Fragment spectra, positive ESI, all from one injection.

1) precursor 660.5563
strong (>30%): 95.0853 [C7H11+] 337.2743 363.2892 [C23H39O3+]
medium (5-30%): 81.0698 [C6H9+] 93.0703 [C7H9+] 109.1015 [C8H13+] 121.1009 [C9H13+] 225.0200 277.0186 277.0589 289.2520 [C20H33O+] 421.3386 427.5202 427.7104
What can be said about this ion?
The ion is C41H74NO5+. Likely class: Glycerolipids. Elutes at 15.1 min. Energy setting: 30.

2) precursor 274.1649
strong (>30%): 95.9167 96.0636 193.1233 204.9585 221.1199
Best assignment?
Ion formula probably C13H24NO5+. A better scan would help confirm this. The spectrum may be mixed. Elutes at 15.1 min. Energy setting: 30.

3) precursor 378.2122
strong (>30%): 59.0602 99.0439 [C5H7O2+] 115.0758 [C6H11O2+] 142.0985
Best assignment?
Ion C17H32NO8+, likely [M+NH4]+ of C17H28O8; structure open. A better scan would help confirm this. Elutes at 15.1 min. Energy setting: 30.
Chance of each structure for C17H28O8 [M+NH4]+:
  34% C(OCC(COCC1CO1)(COCC1CO1)COCC1CO1)C1CO1
  5% CCC(=O)OCC(COC(=O)CC)(COC(=O)CC)COC(=O)CC
  61% other

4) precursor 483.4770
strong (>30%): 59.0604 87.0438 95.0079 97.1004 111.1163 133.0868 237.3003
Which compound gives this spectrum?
Ion formula probably C31H63O3+. A better scan would help confirm this. Elutes at 15.0 min. Energy setting: 30.

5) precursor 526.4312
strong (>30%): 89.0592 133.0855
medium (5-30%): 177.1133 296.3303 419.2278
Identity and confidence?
Ion C27H60NO8+, likely [M+NH4]+ of C27H56O8; structure open. Elutes at 15.0 min. Energy setting: 30.

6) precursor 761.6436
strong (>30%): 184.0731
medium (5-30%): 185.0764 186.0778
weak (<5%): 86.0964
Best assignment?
Lipid SM 38:1;O2 (C43H87N2O6P, [M+H]+); chains and positions are not fixed. What was isolated is the M+2 isotope of that ion. Elutes at 15.1 min. Energy setting: 30.

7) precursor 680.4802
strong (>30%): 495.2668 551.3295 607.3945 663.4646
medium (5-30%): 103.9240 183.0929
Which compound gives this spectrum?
Ion formula probably C42H67NO4P+. A better scan would help confirm this. Elutes at 15.1 min. Energy setting: 30.

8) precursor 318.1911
strong (>30%): 50.9760 99.0436 [C5H7O2+] 101.0599 [C5H9O2+] 116.1071 [C6H14NO+] 239.9228 282.3354
Annotation?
The ion is C15H28NO6+. A better scan would help confirm this. Elutes at 15.0 min. Energy setting: 30.

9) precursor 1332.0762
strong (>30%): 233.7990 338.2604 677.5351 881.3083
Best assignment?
Ion formula probably C78H148NaO14+. Another ion of the same compound would help confirm this. Some main peaks are unassigned, so the spectrum may be mixed. Elutes at 15.0 min. Energy setting: 30.

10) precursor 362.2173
strong (>30%): 88.1115 [C5H14N+] 99.0443 [C5H7O2+] 111.9114 304.2034
Best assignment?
Ion formula probably C17H32NO7+. A better scan would help confirm this. Elutes at 15.1 min. Energy setting: 30.

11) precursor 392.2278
strong (>30%): 149.0231 [C8H5O3+] 150.0263
medium (5-30%): 57.0699 [C4H9+] 71.0854 [C5H11+] 88.1117 167.0335 [C8H7O4+]
weak (<5%): 52.9698 113.0594 [C6H9O2+] 373.0721
Identity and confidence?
Ion formula probably C18H34NO8+. This spectrum alone may not be enough to confirm it. The spectrum may be mixed. Elutes at 15.1 min. Energy setting: 30.

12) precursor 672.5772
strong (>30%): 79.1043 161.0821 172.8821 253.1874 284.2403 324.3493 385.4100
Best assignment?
Ion formula probably C39H78NO7+. A better scan would help confirm this. Some main peaks are unassigned, so the spectrum may be mixed. Elutes at 15.1 min. Energy setting: 30.

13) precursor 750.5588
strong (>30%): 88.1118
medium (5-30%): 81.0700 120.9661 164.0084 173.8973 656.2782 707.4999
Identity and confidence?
Fragments with one fitting formula: 88.1118 C5H14N+, 81.0700 C6H9+. Elutes at 15.1 min. Energy setting: 30.

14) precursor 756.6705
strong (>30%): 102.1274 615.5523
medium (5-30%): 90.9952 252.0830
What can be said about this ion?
Ion formula probably C45H90NO7+. A better scan would help confirm this. Elutes at 15.0 min. Energy setting: 30.

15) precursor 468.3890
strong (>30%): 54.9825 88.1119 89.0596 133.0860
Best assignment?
Ion formula probably C24H54NO7+. A better scan would help confirm this. The spectrum may be mixed. Elutes at 15.0 min. Energy setting: 30.

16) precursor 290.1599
strong (>30%): 77.9084 169.0857 [C9H13O3+] 217.1027
What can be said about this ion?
Ion formula probably C13H24NO6+. A better scan would help confirm this. Elutes at 15.1 min. Energy setting: 30.
Chance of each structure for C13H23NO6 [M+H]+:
  21% diethyl 2-[(2S)-4-methyl-1-nitropentan-2-yl]propanedioate, CCOC(=O)C(C(=O)OCC)C(CC(C)C)C[N+](=O)[O-]
  79% other

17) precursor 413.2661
strong (>30%): 413.2677 [C24H38NaO4+ precursor]
medium (5-30%): 162.9922 301.1409 [C16H22NaO4+]
Identity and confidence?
Ion C24H38NaO4+, likely [M+Na]+ of C24H38O4; structure open. Likely class: Benzene and substituted derivatives. A better scan would help confirm this. Elutes at 15.1 min. Energy setting: 30.
Chance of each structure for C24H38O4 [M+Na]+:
  29% Dioctyl Phthalate, CCCCCCCCOC(=O)c1ccccc1C(=O)OCCCCCCCC
  6% Diisooctyl phthalate, CC(C)CCCCCOC(=O)c1ccccc1C(=O)OCCCCCC(C)C
  65% other

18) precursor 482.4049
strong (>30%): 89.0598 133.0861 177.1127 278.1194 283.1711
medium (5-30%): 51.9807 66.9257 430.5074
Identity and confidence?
Ion C25H56NO7+, likely [M+NH4]+ of C25H52O7; structure open. Likely class: Organooxygen compounds. A better scan would help confirm this. Elutes at 15.0 min. Energy setting: 30.
Chance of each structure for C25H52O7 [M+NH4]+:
  30% CCCCCCCCCCCCCOCCOCCOCCOCCOCCOCCO
  4% CCCCCCCCCCCC(C)OCCOCCOCCOCCOCCOCCO (in silico)
  3% CC(C)CCCCCCCCCCOCCOCCOCCOCCOCCOCCO
  63% other

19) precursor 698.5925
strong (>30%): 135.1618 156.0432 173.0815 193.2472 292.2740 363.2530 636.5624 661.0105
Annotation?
Ion formula probably C41H80NO7+. A better scan would help confirm this. Elutes at 15.0 min. Energy setting: 30.

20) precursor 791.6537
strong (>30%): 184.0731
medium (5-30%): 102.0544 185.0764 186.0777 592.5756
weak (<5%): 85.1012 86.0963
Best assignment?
Tentatively the lipid PC O-36:2 (C44H86NO7P, [M+NH4]+). What was isolated is the M+2 isotope of that ion. The spectrum may be mixed. Elutes at 15.0 min. Energy setting: 30.

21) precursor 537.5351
strong (>30%): 282.2780 [C18H36NO+]
medium (5-30%): 59.0603 [C2H7N2+] 99.0433 [C5H7O2+] 100.9914 178.1596 [C12H20N+] 246.0632 389.9893
Annotation?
Ion formula probably C34H69N2O2+. Elutes at 15.1 min. Energy setting: 30.
Chance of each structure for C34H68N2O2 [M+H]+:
  23% N-[2-(hexadecanoylamino)ethyl]hexadecanamide, CCCCCCCCCCCCCCCC(=O)NCCNC(=O)CCCCCCCCCCCCCCC
  77% other

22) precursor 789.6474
strong (>30%): 184.0732 [C5H15NO4P+]
medium (5-30%): 185.0765
Which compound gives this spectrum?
Ion formula probably C44H90N2O7P+. The spectrum may be mixed. Elutes at 15.0 min. Energy setting: 30.

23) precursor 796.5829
strong (>30%): 184.0732 [C5H15NO4P+]
medium (5-30%): 230.9338 301.2885 [C22H37+] 342.8986 461.7553 595.7880 656.5710 [C39H79NO4P+] 698.3732
Annotation?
Ion C45H83NO8P+, likely [M+H]+ of C45H82NO8P; structure open. Likely class: Glycerophospholipids. A better scan would help confirm this. Elutes at 15.1 min. Energy setting: 30.

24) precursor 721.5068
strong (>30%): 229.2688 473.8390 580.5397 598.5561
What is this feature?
Ion formula probably C44H70N2O4P+. Another ion of the same compound would help confirm this. Some main peaks are unassigned, so the spectrum may be mixed. Elutes at 15.1 min. Energy setting: 30.

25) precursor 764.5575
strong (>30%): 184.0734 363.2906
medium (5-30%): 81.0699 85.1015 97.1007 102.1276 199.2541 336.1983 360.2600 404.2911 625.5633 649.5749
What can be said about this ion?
Fragments with one fitting formula: 102.1276 C6H16N+, 97.1007 C7H13+, 81.0699 C6H9+. The spectrum may be mixed. Elutes at 15.0 min. Energy setting: 30.

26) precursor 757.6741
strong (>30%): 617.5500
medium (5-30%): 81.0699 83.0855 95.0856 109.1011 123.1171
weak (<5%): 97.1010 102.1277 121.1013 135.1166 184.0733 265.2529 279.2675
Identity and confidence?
Ion formula probably C45H90NO7+. What was isolated is the M+1 isotope of that ion. Elutes at 15.0 min. Energy setting: 30.

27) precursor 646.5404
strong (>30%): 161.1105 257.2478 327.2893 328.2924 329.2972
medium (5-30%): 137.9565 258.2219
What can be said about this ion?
Ion formula probably C40H72NO5+. A better scan would help confirm this. Some main peaks are unassigned, so the spectrum may be mixed. Elutes at 15.1 min. Energy setting: 30.

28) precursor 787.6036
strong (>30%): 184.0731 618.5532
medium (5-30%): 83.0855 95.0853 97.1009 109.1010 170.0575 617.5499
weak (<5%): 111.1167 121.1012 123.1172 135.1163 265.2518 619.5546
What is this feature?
The ion is C44H85NO8P+. Likely class: Glycerophospholipids. What was isolated is the M+1 isotope of that ion. Elutes at 15.1 min. Energy setting: 30.

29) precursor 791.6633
strong (>30%): 184.0731 [C5H15NO4P+]
medium (5-30%): 185.0765
weak (<5%): 86.0963
What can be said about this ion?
Ion formula probably C44H92N2O7P+. Elutes at 15.1 min. Energy setting: 30.

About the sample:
Sample origin: Caenorhabditis elegans
Acquired on: Thermo Orbitrap ID-X Tribrid
Genotype: wild type
Time: day 1 adult
Method: positive mode lipidomics, C18
Medium: NGM plates with OP50, 51 mM NaCl
Material: whole worms (day 1 adults)
Run details: sample source: C.Elegans tissue
Data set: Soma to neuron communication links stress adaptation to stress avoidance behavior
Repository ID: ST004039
